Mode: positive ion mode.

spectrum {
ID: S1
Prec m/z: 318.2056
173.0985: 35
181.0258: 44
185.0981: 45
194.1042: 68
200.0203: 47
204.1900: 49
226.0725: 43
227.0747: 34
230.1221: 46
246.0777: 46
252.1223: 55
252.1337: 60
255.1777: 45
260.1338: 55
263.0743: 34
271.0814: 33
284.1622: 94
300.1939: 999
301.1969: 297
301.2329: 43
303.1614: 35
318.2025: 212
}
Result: Ion formula probably C19H28NO3+. Retention 3.5 min.

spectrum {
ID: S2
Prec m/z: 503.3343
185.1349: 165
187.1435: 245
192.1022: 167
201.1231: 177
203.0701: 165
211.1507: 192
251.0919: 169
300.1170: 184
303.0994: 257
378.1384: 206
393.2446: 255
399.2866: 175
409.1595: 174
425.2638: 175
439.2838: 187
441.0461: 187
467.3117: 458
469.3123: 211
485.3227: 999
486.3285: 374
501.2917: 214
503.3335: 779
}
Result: Ion formula probably C28H48NaO6+. Retention 3.9 min.

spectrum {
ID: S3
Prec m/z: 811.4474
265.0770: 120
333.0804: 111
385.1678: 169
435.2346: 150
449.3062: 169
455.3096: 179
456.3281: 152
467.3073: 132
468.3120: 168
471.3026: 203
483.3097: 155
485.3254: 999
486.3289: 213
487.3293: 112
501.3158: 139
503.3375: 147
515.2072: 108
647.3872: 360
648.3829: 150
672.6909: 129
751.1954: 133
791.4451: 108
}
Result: Composition C42H67O15+; not identified further. This scan alone may not settle the call. Retention 4.0 min.

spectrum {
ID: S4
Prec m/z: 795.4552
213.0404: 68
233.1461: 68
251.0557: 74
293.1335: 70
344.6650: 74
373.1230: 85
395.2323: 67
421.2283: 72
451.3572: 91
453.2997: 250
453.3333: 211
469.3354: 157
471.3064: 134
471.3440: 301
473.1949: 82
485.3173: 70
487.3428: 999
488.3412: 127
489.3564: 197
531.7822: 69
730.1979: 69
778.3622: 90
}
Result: Ion formula probably C42H67O14+. This scan alone may not settle the call. Confidence 0.86. Retention 4.0 min.
Fragment ions: m/z 251.0557 C12H11O6+; m/z 293.1335 C23H17+; m/z 373.1230 C27H17O2+; m/z 451.3572 C31H47O2+; m/z 453.2997 C29H41O4+; m/z 469.3354 C23H49O9+; m/z 487.3428 C30H47O5+; m/z 489.3564 C30H49O5+

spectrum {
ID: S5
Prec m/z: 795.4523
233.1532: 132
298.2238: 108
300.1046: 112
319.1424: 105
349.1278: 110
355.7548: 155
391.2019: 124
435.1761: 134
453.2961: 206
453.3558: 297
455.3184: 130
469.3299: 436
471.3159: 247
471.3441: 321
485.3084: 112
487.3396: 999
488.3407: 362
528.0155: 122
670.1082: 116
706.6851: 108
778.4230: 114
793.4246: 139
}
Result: Ion formula probably C42H67O14+. Confidence 0.89. Retention 4.0 min.
Fragment ions: m/z 233.1532 C15H21O2+; m/z 349.1278 C18H21O7+; m/z 453.3558 C27H49O5+; m/z 469.3299 C30H45O4+; m/z 471.3159 C22H47O10+; m/z 471.3441 C30H47O4+; m/z 485.3084 C26H45O8+; m/z 487.3396 C30H47O5+

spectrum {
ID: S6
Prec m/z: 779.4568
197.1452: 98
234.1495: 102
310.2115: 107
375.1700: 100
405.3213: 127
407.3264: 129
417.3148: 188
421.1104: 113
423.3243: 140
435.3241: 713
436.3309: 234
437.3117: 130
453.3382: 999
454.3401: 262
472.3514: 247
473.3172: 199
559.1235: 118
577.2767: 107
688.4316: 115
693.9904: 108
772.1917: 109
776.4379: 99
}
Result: Composition C42H67O13+; not identified further. Retention 4.3 min.

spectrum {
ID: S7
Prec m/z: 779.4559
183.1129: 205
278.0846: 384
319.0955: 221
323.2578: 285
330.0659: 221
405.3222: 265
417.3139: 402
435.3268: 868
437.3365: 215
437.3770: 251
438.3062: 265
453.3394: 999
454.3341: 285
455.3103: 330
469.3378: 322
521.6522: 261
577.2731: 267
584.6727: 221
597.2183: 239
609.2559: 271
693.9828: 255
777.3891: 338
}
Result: Ion formula probably C42H67O13+. Retention 4.3 min.

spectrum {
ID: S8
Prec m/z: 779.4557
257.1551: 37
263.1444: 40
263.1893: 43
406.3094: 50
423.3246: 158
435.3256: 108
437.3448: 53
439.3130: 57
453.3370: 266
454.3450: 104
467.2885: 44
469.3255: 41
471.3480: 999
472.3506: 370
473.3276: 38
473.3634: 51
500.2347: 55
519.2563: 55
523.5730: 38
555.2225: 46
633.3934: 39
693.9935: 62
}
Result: Ion formula probably C42H67O13+. Confidence 0.84. Retention 4.4 min.
Fragment ions: m/z 423.3246 C29H43O2+; m/z 435.3256 C30H43O2+; m/z 437.3448 C23H49O7+; m/z 453.3370 C30H45O3+; m/z 454.3450 C30H46O3+•; m/z 471.3480 C30H47O4+; m/z 473.3634 C30H49O4+; m/z 519.2563 C28H39O9+

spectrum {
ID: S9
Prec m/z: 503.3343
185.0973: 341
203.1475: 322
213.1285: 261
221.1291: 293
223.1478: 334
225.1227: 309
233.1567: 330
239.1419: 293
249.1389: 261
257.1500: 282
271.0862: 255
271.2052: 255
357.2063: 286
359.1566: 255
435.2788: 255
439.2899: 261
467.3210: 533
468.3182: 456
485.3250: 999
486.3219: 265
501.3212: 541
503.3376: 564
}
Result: Ion formula probably C30H47O6+. This scan alone may not settle the call. Some main peaks are unassigned, so the spectrum may be mixed. Retention 4.4 min.

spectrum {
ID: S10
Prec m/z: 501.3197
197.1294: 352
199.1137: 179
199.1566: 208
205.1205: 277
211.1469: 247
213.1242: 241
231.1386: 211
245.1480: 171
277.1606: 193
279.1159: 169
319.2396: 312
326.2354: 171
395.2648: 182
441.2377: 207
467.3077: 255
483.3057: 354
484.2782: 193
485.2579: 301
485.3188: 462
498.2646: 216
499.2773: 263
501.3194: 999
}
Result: Ion formula probably C30H45O6+. This scan alone may not settle the call. Some main peaks are unassigned, so the spectrum may be mixed. Retention 4.5 min.

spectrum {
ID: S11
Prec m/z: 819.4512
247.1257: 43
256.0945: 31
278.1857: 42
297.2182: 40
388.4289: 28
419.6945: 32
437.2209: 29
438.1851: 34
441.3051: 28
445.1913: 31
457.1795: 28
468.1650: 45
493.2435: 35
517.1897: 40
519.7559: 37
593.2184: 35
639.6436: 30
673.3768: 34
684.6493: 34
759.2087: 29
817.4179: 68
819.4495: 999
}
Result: Ion formula probably C42H68NaO14+. This scan alone may not settle the call. Confidence 0.79. Retention 4.5 min.
Fragment ions: m/z 256.0945 C12H16O6+•; m/z 297.2182 C19H30NaO+; m/z 438.1851 C20H31NaO9+•; m/z 441.3051 C21H45O9+; m/z 493.2435 C26H37O9+; m/z 593.2184 C27H38NaO13+; m/z 819.4495 C42H68NaO14+ (precursor)

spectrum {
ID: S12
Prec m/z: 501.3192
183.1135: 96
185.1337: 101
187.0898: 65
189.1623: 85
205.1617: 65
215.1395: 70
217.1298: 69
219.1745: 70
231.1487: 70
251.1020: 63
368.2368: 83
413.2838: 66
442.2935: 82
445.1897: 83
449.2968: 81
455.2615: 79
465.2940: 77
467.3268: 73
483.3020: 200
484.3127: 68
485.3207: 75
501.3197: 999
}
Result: Ion formula probably C30H45O6+. This scan alone may not settle the call. Retention 4.5 min.

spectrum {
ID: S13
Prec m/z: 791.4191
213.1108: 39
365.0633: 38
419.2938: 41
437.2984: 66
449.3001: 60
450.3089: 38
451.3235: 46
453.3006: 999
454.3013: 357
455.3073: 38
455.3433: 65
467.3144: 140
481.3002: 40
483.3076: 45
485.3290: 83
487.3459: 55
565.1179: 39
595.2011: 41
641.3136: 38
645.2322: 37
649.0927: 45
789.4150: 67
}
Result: Ion formula probably C42H63O14+. Confidence 0.57. Retention 4.6 min.
Fragment ions: m/z 419.2938 C29H39O2+; m/z 453.3006 C29H41O4+; m/z 467.3144 C30H43O4+; m/z 595.2011 C28H35O14+ (loss of C14H28)

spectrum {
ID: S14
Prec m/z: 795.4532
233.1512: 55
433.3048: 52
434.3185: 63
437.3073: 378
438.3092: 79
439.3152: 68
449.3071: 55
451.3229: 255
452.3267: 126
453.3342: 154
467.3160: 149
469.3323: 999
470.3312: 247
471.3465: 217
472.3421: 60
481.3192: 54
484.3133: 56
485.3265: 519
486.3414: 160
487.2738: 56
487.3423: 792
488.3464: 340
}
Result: Ion formula probably C42H67O14+. Confidence 0.65. Retention 4.7 min.
Fragment ions: m/z 453.3342 C30H45O3+; m/z 467.3160 C30H43O4+; m/z 469.3323 C30H45O4+; m/z 471.3465 C30H47O4+; m/z 485.3265 C30H45O5+; m/z 487.2738 C21H43O12+; m/z 487.3423 C30H47O5+

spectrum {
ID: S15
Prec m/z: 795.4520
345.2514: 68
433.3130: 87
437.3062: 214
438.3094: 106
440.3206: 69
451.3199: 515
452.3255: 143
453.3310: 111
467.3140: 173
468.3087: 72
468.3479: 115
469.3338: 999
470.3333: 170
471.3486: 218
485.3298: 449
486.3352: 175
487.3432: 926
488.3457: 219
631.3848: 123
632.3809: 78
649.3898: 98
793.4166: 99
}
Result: C42H67O14+; most likely C42H66O14 as [M+H]+. No structure assigned. This scan alone may not settle the call. Confidence 0.82. Retention 4.7 min.
Fragment ions: m/z 437.3062 C29H41O3+; m/z 451.3199 C30H43O3+; m/z 467.3140 C30H43O4+; m/z 471.3486 C30H47O4+; m/z 485.3298 C23H49O10+; m/z 487.3432 C30H47O5+; m/z 631.3848 C36H55O9+ (loss of C6H12O5)

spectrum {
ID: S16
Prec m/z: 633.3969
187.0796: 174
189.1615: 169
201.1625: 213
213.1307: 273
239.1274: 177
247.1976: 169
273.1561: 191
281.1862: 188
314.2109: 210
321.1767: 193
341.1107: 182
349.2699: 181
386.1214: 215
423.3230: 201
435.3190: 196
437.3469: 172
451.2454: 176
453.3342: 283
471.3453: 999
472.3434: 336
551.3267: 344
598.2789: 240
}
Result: Neutral losses: C6H10O5 to 471.3453, C6H12O6 to 453.3342. Retention 4.8 min.

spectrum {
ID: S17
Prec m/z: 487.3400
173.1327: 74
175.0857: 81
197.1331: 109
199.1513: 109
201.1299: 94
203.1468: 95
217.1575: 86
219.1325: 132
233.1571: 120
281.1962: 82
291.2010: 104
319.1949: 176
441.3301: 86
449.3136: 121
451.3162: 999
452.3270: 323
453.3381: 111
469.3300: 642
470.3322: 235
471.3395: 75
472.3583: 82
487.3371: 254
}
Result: C30H47O5+; most likely C30H46O5 as [M+H]+. No structure assigned. Retention 4.8 min.

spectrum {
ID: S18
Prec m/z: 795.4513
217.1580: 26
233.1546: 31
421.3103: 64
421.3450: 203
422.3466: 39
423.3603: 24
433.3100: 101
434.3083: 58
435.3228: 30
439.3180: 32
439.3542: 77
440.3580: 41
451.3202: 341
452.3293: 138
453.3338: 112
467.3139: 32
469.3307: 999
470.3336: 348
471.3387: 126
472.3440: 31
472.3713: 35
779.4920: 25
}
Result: C42H67O14+; most likely C42H66O14 as [M+H]+. No structure assigned. Confidence 0.86. Retention 4.8 min.
Fragment ions: m/z 421.3103 C29H41O2+; m/z 421.3450 C30H45O+; m/z 433.3100 C30H41O2+; m/z 451.3202 C30H43O3+; m/z 452.3293 C30H44O3+•; m/z 453.3338 C30H45O3+; m/z 469.3307 C30H45O4+

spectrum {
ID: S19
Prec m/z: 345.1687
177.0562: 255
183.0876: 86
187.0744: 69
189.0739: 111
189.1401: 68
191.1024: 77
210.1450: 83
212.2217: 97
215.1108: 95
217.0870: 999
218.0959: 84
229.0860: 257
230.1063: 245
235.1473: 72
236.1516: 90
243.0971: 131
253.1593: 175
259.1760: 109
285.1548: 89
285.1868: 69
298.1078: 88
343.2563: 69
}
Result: Ion formula probably C20H25O5+. Retention 4.9 min.

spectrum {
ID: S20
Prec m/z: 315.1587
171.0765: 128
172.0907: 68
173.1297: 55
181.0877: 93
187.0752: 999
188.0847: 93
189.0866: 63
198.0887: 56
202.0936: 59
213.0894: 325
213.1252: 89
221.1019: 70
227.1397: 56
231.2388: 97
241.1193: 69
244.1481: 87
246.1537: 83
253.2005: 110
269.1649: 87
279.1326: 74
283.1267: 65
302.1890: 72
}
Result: Ion formula probably C19H23O4+. Confidence 0.81. Retention 5.0 min.
Fragment ions: m/z 187.0752 C12H11O2+ (loss of C7H12O2)

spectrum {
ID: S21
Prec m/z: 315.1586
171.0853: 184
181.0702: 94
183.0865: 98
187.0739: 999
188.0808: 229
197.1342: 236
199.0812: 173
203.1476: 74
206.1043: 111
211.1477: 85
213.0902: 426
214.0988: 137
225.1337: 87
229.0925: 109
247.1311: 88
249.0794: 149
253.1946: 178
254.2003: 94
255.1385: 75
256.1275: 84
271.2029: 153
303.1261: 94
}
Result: Ion formula probably C19H23O4+. Retention 5.0 min.

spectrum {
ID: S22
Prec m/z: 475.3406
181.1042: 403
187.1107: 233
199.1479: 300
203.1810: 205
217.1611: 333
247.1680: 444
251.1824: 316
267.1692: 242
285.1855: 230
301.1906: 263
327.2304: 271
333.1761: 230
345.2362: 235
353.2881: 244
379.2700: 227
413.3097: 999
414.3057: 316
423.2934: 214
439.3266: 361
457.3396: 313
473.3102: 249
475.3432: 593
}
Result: Ion formula probably C29H47O5+. Some main peaks are unassigned, so the spectrum may be mixed. Retention 5.1 min.

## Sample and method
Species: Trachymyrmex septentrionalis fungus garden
MS platform: maXis
Extract: dichloromethane/methanol
Material: fungus garden
Method: C18 reversed phase, ESI, maXis Q-TOF
Data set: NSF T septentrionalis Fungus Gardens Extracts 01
